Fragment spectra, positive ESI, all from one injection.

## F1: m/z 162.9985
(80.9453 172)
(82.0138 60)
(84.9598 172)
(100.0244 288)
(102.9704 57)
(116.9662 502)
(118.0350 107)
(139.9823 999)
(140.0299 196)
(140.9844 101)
Likely inorganic or metal-containing ion. A better scan would help confirm this. (p = 0.78). Retention time: 188 s.

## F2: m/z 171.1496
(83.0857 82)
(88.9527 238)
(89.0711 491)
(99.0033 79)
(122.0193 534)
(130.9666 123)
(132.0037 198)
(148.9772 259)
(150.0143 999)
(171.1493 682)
Best ion formula, uncertain: C9H19N2O+. This spectrum alone may not be enough to confirm it. Much of the strong signal is not assigned to this ion. Retention time: 192 s.

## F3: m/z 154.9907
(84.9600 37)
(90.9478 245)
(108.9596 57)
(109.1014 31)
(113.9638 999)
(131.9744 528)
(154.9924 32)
Likely inorganic or metal-containing ion. (p = 0.80). Retention time: 193 s.

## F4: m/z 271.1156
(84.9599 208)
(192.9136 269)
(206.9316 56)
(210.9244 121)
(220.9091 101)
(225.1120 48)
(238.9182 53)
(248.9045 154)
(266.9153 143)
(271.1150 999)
Likely inorganic or metal-containing ion. (p = 0.80). Retention time: 195 s.

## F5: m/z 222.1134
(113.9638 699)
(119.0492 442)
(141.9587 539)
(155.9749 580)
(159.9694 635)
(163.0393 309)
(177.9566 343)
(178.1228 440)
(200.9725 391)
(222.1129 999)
Composition C12H16NO3+; not identified further. A better scan would help confirm this. Much of the strong signal is not assigned to this ion. Retention time: 198 s.

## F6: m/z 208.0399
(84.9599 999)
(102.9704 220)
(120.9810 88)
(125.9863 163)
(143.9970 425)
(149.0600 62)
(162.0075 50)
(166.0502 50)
Likely calcium adduct ion: CaC7H10N3O2+. (p = 0.80). Retention time: 200 s.

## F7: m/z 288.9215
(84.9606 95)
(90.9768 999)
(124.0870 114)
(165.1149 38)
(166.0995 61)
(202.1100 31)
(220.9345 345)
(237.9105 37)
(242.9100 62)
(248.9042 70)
Likely inorganic or metal-containing ion. (p = 0.80). Retention time: 200 s.

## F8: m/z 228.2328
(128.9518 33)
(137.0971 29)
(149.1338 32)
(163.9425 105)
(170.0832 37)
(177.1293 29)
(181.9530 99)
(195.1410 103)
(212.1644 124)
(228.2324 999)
Best ion formula, uncertain: C14H30NO+. A better scan would help confirm this. Retention time: 201 s.

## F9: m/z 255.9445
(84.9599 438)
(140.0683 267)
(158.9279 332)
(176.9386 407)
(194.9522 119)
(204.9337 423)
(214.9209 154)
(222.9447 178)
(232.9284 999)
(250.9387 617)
Likely inorganic or metal-containing ion. (p = 0.80). Retention time: 203 s.

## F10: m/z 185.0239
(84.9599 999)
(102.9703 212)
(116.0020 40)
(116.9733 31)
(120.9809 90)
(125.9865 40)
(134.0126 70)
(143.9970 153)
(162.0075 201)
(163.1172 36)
Likely calcium adduct ion: CaC5H9N2O3+. (p = 0.93). Retention time: 203 s.

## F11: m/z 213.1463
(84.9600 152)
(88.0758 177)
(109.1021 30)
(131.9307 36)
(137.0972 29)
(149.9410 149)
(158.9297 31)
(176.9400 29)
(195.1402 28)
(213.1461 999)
No confident match or formula. Retention time: 204 s.

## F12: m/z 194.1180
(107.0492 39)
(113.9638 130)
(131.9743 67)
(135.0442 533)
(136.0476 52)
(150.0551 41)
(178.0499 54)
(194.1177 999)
Best ion formula, uncertain: C11H16NO2+. (p = 0.79). Retention time: 205 s.
Assigned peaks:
107.0492: C7H7O+ (C4H9NO lost)
135.0442: C8H7O2+ (C3H9N lost)
150.0551: C8H8NO2+ (C3H8 lost)
194.1177: precursor

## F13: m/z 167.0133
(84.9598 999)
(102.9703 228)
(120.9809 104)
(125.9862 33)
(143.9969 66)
Likely inorganic or metal-containing ion. (p = 0.80). Retention time: 211 s.

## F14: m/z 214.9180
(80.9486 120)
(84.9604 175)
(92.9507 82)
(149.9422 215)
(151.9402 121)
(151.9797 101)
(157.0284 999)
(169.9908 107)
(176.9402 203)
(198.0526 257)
Likely inorganic or metal-containing ion. A better scan would help confirm this. (p = 0.78). Retention time: 214 s.

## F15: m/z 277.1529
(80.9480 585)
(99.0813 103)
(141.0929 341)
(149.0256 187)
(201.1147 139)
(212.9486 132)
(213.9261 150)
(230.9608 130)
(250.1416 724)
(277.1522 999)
Precursor loses HCN to 250.1416. Retention time: 216 s.

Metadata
Organism: Zea mays
Acquired on: Q-Exactive
Study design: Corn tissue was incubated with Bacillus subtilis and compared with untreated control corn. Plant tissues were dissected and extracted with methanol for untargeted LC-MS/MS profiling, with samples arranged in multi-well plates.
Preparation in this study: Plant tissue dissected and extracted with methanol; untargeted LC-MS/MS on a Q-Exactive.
This injection: material: corn plant tissue; extract: methanol; treatment: untreated control
Study: Corn-Bacillus Interaction V
